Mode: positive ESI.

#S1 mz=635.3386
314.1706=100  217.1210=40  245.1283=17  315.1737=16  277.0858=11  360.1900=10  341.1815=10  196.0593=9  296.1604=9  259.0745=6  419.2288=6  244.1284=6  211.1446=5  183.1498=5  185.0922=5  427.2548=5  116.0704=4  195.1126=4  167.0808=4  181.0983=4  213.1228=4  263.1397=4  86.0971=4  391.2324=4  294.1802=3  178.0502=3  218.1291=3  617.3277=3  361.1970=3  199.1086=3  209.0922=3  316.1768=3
Fragments: 296.1604 C14H22N3O4+, 245.1283 C14H17N2O2+, 244.1284 C10H18N3O4+, 196.0593 C9H10NO4+. Ion C30H47N6O9+, likely [M+H]+ of C30H46N6O9; structure open. tR 191 s.
Candidates for C30H46N6O9 [M+H]+, with the chance of each: CC(C)CC(NC(=O)C1CCCN1C(=O)C1CCC(=O)N1)C(=O)N1CCCC1C(=O)N1CCCC1C(=O)NC(C(=O)O)C(C)O (in silico): 0.10; CCC(C)C(NC(=O)C1CCCN1C(=O)C1CCC(=O)N1)C(=O)N1CCCC1C(=O)N1CCCC1C(=O)NC(C(=O)O)C(C)O (in silico): 0.03; something else: 0.87

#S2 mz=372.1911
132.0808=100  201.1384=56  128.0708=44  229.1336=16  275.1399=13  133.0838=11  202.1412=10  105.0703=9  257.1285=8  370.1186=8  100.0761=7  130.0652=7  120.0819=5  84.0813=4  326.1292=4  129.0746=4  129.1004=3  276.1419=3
Ion formula probably C20H26N3O4+. tR 198 s.

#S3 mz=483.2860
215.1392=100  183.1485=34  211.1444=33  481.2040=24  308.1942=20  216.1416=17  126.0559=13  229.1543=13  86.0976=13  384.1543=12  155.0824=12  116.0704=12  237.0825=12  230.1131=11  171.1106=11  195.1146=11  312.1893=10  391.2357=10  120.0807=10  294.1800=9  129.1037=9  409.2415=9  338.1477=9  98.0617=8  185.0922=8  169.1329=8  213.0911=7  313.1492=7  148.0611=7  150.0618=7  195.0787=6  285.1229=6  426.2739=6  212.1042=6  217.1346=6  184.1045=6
Fragments with one fitting formula: 116.0704 C5H10NO2+, 98.0617 C5H8NO+, 86.0976 C5H12N+. No formula scored well. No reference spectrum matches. tR 210 s.

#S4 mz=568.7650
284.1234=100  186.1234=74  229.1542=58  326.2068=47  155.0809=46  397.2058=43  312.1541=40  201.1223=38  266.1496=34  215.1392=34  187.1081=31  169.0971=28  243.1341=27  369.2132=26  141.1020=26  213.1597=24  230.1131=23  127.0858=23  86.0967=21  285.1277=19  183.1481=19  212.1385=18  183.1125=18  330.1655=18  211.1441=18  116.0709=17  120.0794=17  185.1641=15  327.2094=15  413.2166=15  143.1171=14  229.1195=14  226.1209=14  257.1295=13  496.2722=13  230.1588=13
Fragments with one fitting formula: 116.0709 C5H10NO2+, 86.0967 C5H12N+. No formula scored well. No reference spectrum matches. tR 217 s.

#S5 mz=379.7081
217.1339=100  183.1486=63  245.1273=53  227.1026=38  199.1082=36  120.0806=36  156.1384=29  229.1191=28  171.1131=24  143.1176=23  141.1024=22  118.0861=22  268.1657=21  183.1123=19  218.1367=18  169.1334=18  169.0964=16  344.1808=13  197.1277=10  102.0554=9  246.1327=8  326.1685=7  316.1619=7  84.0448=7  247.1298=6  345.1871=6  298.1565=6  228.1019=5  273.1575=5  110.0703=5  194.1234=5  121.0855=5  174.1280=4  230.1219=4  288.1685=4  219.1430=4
Fragments with one fitting formula: 118.0861 C5H12NO2+, 102.0554 C4H8NO2+. No formula scored well. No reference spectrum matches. tR 223 s.

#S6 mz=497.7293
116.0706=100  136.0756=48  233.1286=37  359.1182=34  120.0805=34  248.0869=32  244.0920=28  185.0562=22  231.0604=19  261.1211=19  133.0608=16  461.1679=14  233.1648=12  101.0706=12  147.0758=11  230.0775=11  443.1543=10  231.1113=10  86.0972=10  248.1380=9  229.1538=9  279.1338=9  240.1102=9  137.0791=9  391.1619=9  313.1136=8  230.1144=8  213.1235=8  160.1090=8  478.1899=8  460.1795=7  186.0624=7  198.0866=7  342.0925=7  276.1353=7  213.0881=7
Fragments with one fitting formula: 116.0706 C5H10NO2+, 101.0706 C4H9N2O+, 86.0972 C5H12N+. No formula scored well. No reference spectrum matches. tR 229 s.

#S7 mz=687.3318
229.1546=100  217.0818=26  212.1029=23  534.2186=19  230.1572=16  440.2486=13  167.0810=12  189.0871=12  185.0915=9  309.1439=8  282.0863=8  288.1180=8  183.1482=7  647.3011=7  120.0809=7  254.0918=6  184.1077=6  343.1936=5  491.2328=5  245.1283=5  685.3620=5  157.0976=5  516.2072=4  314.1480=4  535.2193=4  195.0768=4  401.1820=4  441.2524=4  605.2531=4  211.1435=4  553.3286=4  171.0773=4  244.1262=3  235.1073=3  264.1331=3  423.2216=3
No formula scored well. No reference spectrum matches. tR 233 s.

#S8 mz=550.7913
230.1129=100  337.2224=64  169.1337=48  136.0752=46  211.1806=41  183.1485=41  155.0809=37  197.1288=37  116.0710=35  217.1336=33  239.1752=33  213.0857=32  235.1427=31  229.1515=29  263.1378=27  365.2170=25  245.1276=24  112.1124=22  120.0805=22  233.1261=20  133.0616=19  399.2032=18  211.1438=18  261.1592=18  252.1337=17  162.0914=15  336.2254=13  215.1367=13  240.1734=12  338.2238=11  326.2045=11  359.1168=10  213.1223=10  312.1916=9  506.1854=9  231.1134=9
Fragments with one fitting formula: 116.0710 C5H10NO2+, 112.1124 C7H14N+. No formula scored well. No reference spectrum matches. tR 234 s.

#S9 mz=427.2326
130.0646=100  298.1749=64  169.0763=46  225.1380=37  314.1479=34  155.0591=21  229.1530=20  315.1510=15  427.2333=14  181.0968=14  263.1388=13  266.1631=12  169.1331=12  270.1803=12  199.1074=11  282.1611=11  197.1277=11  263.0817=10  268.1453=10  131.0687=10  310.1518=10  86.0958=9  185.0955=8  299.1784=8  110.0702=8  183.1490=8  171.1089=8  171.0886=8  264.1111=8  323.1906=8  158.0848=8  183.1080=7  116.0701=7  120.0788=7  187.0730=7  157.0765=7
Fragments with one fitting formula: 116.0701 C5H10NO2+, 86.0958 C5H12N+. No formula scored well. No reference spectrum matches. tR 236 s.

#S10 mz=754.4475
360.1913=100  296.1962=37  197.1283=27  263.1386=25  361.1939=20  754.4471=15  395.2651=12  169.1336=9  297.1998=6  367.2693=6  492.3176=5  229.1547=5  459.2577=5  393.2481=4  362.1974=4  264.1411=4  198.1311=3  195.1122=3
Ion C39H60N7O8+, likely [M+H]+ of C39H59N7O8; structure open. Class: Polypeptides. tR 238 s.
Candidates for C39H59N7O8 [M+H]+, with the chance of each: CC(C)C(N)C(=O)N1CCCC1C(=O)NC(C(=O)NC(C(=O)N1CCCC1C(=O)N1CCCC1C(=O)NC(Cc1ccccc1)C(=O)O)C(C)C)C(C)C (in silico): 0.12; something else: 0.88

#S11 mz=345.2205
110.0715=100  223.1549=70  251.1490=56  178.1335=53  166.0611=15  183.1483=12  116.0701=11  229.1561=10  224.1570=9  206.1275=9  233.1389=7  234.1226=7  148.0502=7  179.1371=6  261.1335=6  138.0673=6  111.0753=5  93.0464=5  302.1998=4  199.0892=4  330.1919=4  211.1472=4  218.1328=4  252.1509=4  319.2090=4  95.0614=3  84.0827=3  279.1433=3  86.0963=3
Probably not a sample metabolite as such: magnesium adduct ion, MgC13H34N2O5Na+. tR 238 s.

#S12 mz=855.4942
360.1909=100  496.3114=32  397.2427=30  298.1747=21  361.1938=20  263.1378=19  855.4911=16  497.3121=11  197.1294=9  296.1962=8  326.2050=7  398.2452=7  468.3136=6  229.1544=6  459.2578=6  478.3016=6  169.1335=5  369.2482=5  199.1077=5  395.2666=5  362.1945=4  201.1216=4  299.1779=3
Peaks explained: 197.1294 C10H17N2O2+, 169.1335 C9H17N2O+. Tentatively CC(C)C(NC(=O)C(NC(=O)C1CCCN1C(=O)C(N)C(C)O)C(C)C)C(=O)NC(C(=O)N1CCCC1C(=O)N1CCCC1C(=O)NC(Cc1ccccc1)C(=O)O)C(C)C or a related isomer (C43H66N8O10, [M+H]+). Class: Polypeptides. tR 239 s.
Candidates for C43H66N8O10 [M+H]+, with the chance of each: CC(C)C(NC(=O)C(NC(=O)C1CCCN1C(=O)C(N)C(C)O)C(C)C)C(=O)NC(C(=O)N1CCCC1C(=O)N1CCCC1C(=O)NC(Cc1ccccc1)C(=O)O)C(C)C: 0.60; something else: 0.40

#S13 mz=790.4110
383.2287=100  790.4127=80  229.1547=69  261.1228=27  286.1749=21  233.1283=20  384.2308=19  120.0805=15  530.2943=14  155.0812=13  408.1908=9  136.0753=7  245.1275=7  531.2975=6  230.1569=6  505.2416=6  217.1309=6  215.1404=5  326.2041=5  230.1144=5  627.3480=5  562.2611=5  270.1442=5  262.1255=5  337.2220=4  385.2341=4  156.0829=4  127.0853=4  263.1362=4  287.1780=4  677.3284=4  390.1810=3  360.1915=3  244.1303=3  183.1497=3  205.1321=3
Likely CCC(C)C(NC(=O)C1CCCN1C(=O)CNC(=O)C1CCCN1C(=O)C(Cc1ccccc1)NC(=O)C1CCCN1C(=O)C(N)Cc1ccc(O)cc1)C(=O)O or a close isomer (C41H55N7O9, [M+H]+). tR 239 s.
Candidates for C41H55N7O9 [M+H]+, with the chance of each: CCC(C)C(NC(=O)C1CCCN1C(=O)CNC(=O)C1CCCN1C(=O)C(Cc1ccccc1)NC(=O)C1CCCN1C(=O)C(N)Cc1ccc(O)cc1)C(=O)O: 0.71; something else: 0.29

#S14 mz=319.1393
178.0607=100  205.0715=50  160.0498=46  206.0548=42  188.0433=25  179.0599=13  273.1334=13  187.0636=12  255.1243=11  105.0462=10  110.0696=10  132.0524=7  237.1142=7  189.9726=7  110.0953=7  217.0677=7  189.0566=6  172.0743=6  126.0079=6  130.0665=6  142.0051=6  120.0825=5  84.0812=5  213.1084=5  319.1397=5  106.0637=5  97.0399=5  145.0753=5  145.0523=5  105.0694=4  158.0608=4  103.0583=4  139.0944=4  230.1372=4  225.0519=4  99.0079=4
Mass differences fit CH2O2 to 273.1334, CH2O2 + H2O to 255.1243. Ion C15H19N4O4+, likely [M+H]+ of C15H18N4O4; structure open. Class: Carboxylic acids and derivatives. A better scan would help confirm this. tR 248 s.

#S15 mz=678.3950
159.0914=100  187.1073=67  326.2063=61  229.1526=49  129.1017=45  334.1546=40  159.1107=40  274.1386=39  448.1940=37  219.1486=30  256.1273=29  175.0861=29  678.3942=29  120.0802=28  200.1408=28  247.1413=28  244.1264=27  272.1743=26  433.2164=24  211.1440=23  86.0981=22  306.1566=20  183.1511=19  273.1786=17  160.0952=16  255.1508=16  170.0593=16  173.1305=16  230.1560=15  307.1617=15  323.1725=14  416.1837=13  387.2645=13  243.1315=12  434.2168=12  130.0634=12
Fragments with one fitting formula: 86.0981 C5H12N+. No formula scored well. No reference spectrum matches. tR 248 s.

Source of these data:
Source given for the study: environmental samples
Instrument: maXis
Study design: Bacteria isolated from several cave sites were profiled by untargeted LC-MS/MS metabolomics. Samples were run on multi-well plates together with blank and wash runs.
Preparation in this study: C18 reversed-phase UHPLC on a Bruker maXis Impact, positive polarity LC-MS/MS.
This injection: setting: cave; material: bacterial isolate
Dataset: Cave Bacteria Metabolic Profiling
Repository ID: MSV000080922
